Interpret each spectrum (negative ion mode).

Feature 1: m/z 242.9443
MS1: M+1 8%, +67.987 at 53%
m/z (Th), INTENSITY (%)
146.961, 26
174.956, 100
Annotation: Likely inorganic or metal-containing ion. RT 59 s. Collision energy 25.

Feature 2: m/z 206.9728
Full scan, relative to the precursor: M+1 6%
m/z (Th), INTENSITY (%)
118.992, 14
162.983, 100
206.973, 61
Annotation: Mass differences fit CO2 to 162.983. Ion formula probably C4F5O4-. RT 61 s. Collision energy 25.
Ranked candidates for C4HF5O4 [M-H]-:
- 2,2,3,3-tetrafluoro-4-fluorooxy-4-oxobutanoic acid, O=C(O)C(F)(F)C(F)(F)C(=O)OF 6%
- O=C(O)OC(=O)C(F)(F)C(F)(F)F (in silico) 5%
- something else 89%

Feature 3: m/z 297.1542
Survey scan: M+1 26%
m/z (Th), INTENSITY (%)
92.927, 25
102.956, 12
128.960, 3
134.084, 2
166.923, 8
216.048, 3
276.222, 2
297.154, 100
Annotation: Likely inorganic or metal-containing ion. RT 63 s. Collision energy 25.

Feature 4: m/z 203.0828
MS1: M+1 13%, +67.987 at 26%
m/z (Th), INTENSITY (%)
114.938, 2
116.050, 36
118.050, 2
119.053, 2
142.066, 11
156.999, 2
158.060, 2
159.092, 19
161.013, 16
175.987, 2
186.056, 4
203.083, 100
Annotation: Mass differences fit NH3 to 186.056, CO2 to 159.092. No formula scored well. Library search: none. RT 58 s. Collision energy 25.

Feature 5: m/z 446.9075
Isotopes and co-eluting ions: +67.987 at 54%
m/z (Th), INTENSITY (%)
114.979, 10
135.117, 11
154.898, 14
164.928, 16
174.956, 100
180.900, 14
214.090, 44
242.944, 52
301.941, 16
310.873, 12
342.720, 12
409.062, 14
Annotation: Likely inorganic or metal-containing ion. RT 45 s. Collision energy 25.

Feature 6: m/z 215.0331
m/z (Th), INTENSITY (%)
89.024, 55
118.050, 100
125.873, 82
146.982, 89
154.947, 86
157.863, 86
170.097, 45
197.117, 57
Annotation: Likely inorganic or metal-containing ion. The spectrum may be mixed. RT 63 s. Collision energy 25.

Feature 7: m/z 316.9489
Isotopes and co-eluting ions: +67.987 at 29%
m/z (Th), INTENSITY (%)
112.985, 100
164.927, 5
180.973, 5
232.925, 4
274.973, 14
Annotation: Likely inorganic or metal-containing ion. RT 58 s. Collision energy 25.

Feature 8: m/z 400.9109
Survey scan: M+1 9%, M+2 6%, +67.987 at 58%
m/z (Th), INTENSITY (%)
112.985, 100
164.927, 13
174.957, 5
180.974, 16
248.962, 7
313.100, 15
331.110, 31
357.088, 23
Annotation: Likely inorganic or metal-containing ion. RT 61 s. Collision energy 25.

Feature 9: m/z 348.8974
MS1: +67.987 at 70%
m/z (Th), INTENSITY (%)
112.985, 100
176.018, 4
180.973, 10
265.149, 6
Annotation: Likely inorganic or metal-containing ion. RT 62 s. Collision energy 25.

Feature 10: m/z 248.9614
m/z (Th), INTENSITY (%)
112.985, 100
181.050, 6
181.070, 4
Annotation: Likely inorganic or metal-containing ion. This scan alone may not settle the call. The spectrum may be mixed. RT 60 s. Collision energy 25.

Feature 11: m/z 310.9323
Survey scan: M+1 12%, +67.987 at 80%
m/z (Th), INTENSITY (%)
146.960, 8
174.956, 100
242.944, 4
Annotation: Likely inorganic or metal-containing ion. RT 62 s. Collision energy 25.

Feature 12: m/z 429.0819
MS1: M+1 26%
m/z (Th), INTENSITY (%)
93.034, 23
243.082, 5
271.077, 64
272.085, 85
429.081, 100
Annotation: Tentatively O=C1C=CC(=C(c2ccc(O)cc2)c2ccccc2S(=O)(=O)Oc2ccccc2)C=C1 or a related isomer (C25H18O5S, [M-H]-). RT 59 s. Collision energy 25.
Ranked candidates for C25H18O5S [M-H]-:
- O=C1C=CC(=C(c2ccc(O)cc2)c2ccccc2S(=O)(=O)Oc2ccccc2)C=C1 42%
- O=S1(=O)OC(c2ccc(O)cc2)(c2ccc(O)cc2)c2cccc(-c3ccccc3)c21 (in silico) 3%
- O=S(=O)(O)c1ccc2c(c1)C(c1ccc(O)cc1)(c1ccc(O)cc1)c1ccccc1-2 (in silico) 3%
- something else 52%

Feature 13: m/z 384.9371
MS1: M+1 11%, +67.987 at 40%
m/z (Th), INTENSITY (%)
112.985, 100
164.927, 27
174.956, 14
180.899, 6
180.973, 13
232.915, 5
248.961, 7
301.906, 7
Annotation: Likely inorganic or metal-containing ion. RT 62 s. Collision energy 25.

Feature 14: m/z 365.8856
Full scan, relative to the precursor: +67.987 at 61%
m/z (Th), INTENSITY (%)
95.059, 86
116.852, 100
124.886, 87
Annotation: Likely inorganic or metal-containing ion. This scan alone may not settle the call. RT 46 s. Collision energy 25.

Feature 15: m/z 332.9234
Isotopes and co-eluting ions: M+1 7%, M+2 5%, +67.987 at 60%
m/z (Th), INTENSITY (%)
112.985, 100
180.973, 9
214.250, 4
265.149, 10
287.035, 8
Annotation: Likely inorganic or metal-containing ion. This scan alone may not settle the call. RT 61 s. Collision energy 25.

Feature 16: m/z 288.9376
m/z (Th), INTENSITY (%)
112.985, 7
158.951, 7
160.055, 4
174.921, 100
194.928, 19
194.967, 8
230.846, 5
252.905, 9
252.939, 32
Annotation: Likely inorganic or metal-containing ion. RT 46 s. Collision energy 25.

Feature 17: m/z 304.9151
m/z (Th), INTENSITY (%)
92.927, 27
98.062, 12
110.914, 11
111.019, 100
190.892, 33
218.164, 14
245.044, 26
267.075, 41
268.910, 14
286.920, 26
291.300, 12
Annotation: Likely inorganic or metal-containing ion. This scan alone may not settle the call. RT 47 s. Collision energy 25.

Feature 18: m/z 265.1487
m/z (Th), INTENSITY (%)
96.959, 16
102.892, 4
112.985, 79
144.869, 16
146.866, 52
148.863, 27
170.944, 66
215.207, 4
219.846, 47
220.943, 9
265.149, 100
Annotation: Ion formula probably C12H25O4S-. This scan alone may not settle the call. Some main peaks are unassigned, so the spectrum may be mixed. The spectrum may be mixed. RT 47 s. Collision energy 25.

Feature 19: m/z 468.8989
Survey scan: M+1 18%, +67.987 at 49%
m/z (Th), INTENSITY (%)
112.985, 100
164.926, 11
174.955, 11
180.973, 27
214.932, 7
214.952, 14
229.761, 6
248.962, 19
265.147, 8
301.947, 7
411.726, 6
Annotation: Likely salt cluster ion: C7H3O10F6Na3K-. RT 62 s. Collision energy 25.

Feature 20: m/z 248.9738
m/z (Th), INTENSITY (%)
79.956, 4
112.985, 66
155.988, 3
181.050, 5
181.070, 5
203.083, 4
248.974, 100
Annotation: Likely inorganic or metal-containing ion. The spectrum may be mixed. RT 57 s. Collision energy 25.

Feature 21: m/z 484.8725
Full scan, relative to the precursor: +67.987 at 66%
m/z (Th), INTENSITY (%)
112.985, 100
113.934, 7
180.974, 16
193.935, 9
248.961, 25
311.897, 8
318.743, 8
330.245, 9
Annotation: Likely salt cluster ion: C7H7O14Na4K2-. RT 63 s. Collision energy 25.

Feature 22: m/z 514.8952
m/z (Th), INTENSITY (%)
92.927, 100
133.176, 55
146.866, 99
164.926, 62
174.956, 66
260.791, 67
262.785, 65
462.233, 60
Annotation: Likely inorganic or metal-containing ion. RT 45 s. Collision energy 25.

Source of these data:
Organism or sample type: Homo sapiens
Acquired on: ABI Sciex 6600 TripleTOF
Study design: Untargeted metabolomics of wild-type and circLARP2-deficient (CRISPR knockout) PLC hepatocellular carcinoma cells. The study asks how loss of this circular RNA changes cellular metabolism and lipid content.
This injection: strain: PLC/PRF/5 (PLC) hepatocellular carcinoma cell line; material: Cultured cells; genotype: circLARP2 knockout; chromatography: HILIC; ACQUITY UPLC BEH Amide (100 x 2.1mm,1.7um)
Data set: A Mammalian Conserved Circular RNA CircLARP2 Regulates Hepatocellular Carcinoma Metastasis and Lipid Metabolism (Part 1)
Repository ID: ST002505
